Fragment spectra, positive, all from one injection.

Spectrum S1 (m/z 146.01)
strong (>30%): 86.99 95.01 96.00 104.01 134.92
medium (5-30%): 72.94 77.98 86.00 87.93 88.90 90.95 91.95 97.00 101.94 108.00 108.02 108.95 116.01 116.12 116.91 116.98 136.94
Reads as inorganic or metal-containing ion. A better scan would help confirm this. It comes off at 166 s.

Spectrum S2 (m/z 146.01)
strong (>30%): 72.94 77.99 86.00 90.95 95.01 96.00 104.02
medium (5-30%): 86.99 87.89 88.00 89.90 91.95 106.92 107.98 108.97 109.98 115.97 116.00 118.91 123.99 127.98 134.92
Reads as inorganic or metal-containing ion. A better scan would help confirm this. It comes off at 137 s.

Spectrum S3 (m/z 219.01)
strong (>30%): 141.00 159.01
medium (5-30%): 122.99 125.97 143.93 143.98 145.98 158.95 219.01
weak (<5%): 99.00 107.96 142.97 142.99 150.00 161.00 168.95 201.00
Reads as inorganic or metal-containing ion. A better scan would help confirm this. It comes off at 38 s.

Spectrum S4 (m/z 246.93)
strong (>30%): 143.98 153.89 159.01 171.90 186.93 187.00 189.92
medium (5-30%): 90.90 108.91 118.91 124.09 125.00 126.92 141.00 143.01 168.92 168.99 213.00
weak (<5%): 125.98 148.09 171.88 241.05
Reads as inorganic or metal-containing ion. A better scan would help confirm this. It comes off at 204 s.

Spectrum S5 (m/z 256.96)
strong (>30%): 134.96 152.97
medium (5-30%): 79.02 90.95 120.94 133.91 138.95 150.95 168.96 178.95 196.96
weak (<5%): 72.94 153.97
Reads as inorganic or metal-containing ion. It comes off at 32 s.

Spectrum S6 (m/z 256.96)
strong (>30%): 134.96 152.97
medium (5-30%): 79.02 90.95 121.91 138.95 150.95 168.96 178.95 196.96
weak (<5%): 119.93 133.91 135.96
Reads as inorganic or metal-containing ion. It comes off at 63 s.

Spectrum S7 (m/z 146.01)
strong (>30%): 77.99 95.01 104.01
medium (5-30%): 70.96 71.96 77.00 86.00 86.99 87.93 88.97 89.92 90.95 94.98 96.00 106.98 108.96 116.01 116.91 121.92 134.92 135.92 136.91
Reads as inorganic or metal-containing ion. A better scan would help confirm this. It comes off at 92 s.

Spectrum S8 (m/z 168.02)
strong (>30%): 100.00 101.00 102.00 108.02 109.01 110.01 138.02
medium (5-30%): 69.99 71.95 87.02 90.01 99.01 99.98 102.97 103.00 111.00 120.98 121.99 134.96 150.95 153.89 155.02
Likely magnesium adduct ion: MgC5H8N2OS+. It comes off at 73 s.

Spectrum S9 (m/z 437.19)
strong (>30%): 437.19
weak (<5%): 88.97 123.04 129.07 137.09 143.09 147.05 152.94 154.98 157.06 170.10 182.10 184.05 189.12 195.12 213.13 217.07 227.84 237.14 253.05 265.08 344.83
Best ion formula, uncertain: C24H30NaO6+. This ion alone may not settle the call. It comes off at 214 s.

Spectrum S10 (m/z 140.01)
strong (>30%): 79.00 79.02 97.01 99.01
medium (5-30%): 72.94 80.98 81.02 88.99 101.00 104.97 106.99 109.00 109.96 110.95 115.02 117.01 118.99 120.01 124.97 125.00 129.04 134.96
Best ion formula, uncertain: C2H7NO4P+. A better scan would help confirm this. It comes off at 34 s.
Candidates for C2H6NO4P [M+H]+, with the chance of each: carbamoyloxy(methyl)phosphinic acid, CP(=O)(O)OC(N)=O: 9%; carbamoyl(methoxy)phosphinic acid, COP(=O)(O)C(N)=O: 6%; not listed: 85%

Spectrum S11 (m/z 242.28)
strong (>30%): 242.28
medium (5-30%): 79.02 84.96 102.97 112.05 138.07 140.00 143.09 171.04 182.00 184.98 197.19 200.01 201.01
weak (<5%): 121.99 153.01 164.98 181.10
Best ion formula, uncertain: C16H36N+. A better scan would help confirm this. It comes off at 229 s.

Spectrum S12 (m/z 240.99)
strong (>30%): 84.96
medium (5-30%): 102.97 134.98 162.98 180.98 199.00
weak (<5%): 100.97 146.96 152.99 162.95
Reads as inorganic or metal-containing ion. It comes off at 36 s.

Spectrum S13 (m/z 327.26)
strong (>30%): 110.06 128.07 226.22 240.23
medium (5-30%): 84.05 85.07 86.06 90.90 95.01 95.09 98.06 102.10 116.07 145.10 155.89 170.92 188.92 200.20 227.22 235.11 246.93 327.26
Best ion formula, uncertain: C18H35N2O3+. It comes off at 232 s.

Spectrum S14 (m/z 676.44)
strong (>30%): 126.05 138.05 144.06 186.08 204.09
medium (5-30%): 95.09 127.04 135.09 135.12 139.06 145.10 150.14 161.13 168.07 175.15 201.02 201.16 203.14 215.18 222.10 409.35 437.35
Tentatively CC(=O)NC1C(OC2CCC3(C)C(CCC4(C)C3CC=C3C5CC(C)(C)CC(O)C5(C(=O)O)CCC34C)C2(C)C)OC(CO)C(O)C1O or a related isomer (C38H61NO9, [M+H]+). It comes off at 193 s.
Candidates for C38H61NO9 [M+H]+, with the chance of each: CC(=O)NC1C(OC2CCC3(C)C(CCC4(C)C3CC=C3C5CC(C)(C)CCC5(C(=O)O)C(O)CC34C)C2(C)C)OC(CO)C(O)C1O: 15%; CC(=O)NC1C(OC2CCC3(C)C(CCC4(C)C3CC=C3C5CC(C)(C)CC(O)C5(C(=O)O)CCC34C)C2(C)C)OC(CO)C(O)C1O: 13%; CC(=O)NC1C(OC2CCC3(C)C(CCC4(C)C3CC=C3C5CC(C)(C)CC(C(=O)O)C5C(O)CC34C)C2(C)C)OC(CO)C(O)C1O: 8%; not listed: 64%

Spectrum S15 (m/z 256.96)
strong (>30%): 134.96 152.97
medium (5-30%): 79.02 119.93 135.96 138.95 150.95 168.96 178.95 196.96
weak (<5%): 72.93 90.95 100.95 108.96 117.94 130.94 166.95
Reads as inorganic or metal-containing ion. It comes off at 93 s.

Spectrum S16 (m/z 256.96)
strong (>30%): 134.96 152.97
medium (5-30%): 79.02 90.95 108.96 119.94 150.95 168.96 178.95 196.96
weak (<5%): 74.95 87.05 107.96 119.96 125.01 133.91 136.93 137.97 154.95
Reads as inorganic or metal-containing ion. It comes off at 127 s.

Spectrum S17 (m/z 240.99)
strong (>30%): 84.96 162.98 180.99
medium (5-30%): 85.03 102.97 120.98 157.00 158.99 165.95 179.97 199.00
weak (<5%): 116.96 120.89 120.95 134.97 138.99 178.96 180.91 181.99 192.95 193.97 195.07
Reads as inorganic or metal-containing ion. It comes off at 83 s.

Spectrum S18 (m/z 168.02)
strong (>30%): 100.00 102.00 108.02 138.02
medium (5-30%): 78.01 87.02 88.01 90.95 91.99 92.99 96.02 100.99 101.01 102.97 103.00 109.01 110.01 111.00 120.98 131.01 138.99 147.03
Likely magnesium adduct ion: MgC5H8N2OS+. It comes off at 184 s.

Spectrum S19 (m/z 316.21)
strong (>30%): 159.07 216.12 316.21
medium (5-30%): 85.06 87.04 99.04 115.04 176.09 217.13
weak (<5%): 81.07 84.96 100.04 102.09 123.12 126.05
[M+H]+ of C16H29NO5; best candidate, uncertain: COC(=O)CCC(=O)OCCN1C(C)(C)CC(O)CC1(C)C. It comes off at 116 s.
Candidates for C16H29NO5 [M+H]+, with the chance of each: COC(=O)CCC(=O)OCCN1C(C)(C)CC(O)CC1(C)C: 63%; C=C(CC(=O)OC)OOCCN1C(C)(C)CC(O)CC1(C)C: 6%; COC(=O)CCC(=O)OCCN1C(C)(C)CCC(O)C1(C)C: 3%; not listed: 28%

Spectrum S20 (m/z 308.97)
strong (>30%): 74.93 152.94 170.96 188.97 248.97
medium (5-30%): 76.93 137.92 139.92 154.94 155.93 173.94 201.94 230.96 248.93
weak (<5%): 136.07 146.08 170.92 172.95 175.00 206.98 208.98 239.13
Reads as inorganic or metal-containing ion. It comes off at 190 s.

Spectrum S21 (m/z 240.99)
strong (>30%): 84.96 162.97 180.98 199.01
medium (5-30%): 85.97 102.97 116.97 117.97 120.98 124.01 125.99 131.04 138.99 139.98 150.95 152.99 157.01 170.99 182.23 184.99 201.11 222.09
Reads as inorganic or metal-containing ion. A better scan would help confirm this. It comes off at 164 s.

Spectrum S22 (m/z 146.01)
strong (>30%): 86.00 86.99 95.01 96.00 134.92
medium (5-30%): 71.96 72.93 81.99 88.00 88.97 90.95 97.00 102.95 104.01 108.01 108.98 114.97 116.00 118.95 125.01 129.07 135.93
Reads as inorganic or metal-containing ion. A better scan would help confirm this. It comes off at 227 s.

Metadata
Instrument: Maxis II HD Bruker q-TOF
Run type: standard
Project: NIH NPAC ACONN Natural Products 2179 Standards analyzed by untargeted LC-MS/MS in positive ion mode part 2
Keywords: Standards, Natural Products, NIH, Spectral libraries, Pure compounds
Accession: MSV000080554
